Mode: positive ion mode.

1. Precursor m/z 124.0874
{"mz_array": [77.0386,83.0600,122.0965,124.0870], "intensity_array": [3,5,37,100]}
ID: Ion formula probably C6H10N3+. Retention 20.9 min.

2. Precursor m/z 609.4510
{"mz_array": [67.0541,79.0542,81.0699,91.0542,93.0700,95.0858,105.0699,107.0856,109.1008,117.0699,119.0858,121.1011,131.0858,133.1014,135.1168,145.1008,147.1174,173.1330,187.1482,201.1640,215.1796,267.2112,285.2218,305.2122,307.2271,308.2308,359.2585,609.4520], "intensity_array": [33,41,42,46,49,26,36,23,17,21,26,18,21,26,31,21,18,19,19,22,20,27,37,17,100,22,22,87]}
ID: Fragment formulas: 307.2271 C19H31O3+, 93.0700 C7H9+. Ion formula probably C39H61O5+. Retention 21.0 min.

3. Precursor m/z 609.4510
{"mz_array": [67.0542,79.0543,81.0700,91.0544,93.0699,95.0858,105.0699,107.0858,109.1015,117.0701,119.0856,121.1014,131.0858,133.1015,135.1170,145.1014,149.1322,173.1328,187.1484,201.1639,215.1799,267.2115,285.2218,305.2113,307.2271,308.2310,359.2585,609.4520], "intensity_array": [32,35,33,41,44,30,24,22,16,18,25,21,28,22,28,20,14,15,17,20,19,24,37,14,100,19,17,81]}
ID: Ion formula probably C39H61O5+. Retention 21.0 min.

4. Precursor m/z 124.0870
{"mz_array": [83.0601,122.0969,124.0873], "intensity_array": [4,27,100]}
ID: Ion formula probably C6H10N3+. Retention 21.1 min.

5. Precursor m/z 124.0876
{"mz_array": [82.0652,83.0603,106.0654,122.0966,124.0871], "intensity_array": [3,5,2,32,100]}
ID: Peaks explained: 83.0603 C4H7N2+, 82.0652 C5H8N+. Ion formula probably C6H10N3+. Retention 21.1 min.

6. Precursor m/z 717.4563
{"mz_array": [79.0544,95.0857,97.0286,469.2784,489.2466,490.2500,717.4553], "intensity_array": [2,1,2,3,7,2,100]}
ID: Small ions: 97.0286 C5H5O2+, 95.0857 C7H11+, 79.0544 C6H7+. Retention 21.1 min.

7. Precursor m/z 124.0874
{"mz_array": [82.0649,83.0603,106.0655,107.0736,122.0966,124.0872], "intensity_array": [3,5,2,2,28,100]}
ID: Ion formula probably C6H10N3+. Retention 21.2 min.

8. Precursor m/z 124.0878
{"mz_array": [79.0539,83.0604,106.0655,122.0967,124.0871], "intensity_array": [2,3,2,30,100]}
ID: C6H10N3+; most likely C6H9N3 as [M+H]+. No structure assigned. Retention 21.2 min.

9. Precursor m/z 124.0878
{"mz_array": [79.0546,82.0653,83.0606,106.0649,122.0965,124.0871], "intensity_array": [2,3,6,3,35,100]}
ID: Main product ions: 83.0606 C4H7N2+, 82.0653 C5H8N+. Ion formula probably C6H10N3+. Retention 21.2 min.

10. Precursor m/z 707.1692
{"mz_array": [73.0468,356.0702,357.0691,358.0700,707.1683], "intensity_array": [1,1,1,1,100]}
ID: Likely siloxane background ion. A better scan would help confirm this. Retention 21.3 min.

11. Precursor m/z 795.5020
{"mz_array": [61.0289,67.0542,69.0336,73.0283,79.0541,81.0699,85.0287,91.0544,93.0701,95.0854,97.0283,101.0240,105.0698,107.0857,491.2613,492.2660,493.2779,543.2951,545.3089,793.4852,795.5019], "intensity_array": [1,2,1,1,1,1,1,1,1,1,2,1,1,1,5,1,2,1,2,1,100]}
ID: Small ions: 93.0701 C7H9+, 85.0287 C4H5O2+, 79.0541 C6H7+, 73.0283 C3H5O2+, 67.0542 C5H7+. Retention 21.5 min.

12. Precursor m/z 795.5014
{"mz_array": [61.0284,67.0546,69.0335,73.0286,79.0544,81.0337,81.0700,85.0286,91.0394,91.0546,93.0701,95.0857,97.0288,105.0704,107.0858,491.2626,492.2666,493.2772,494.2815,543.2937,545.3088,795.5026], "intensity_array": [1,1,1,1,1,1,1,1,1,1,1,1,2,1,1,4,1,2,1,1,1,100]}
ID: Small ions: 97.0288 C5H5O2+, 91.0546 C7H7+, 85.0286 C4H5O2+, 79.0544 C6H7+, 67.0546 C5H7+. Retention 21.5 min.

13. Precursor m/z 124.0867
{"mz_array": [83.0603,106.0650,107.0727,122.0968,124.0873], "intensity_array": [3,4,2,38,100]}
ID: Ion formula probably C6H10N3+. The call may need more than this one scan. Retention 21.6 min.

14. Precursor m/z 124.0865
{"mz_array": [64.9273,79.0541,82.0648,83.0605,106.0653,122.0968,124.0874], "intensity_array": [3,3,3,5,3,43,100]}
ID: Ion formula probably C6H10N3+. The call may need more than this one scan. Retention 21.6 min.

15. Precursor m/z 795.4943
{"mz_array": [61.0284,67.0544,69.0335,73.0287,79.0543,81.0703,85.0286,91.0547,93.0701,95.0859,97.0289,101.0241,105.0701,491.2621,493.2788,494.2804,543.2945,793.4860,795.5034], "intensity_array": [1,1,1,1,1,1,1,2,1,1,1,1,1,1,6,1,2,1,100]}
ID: Small ions: 97.0289 C5H5O2+, 91.0547 C7H7+, 85.0286 C4H5O2+, 81.0703 C6H9+, 73.0287 C3H5O2+. Retention 21.6 min.

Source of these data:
Organism or sample type: Pseudo-nitzschia multistriata
Mass spectrometer: Bruker Daltonics maXis series
Medium: artificial sea water
Material: cell pellet endo-metabolites
Title: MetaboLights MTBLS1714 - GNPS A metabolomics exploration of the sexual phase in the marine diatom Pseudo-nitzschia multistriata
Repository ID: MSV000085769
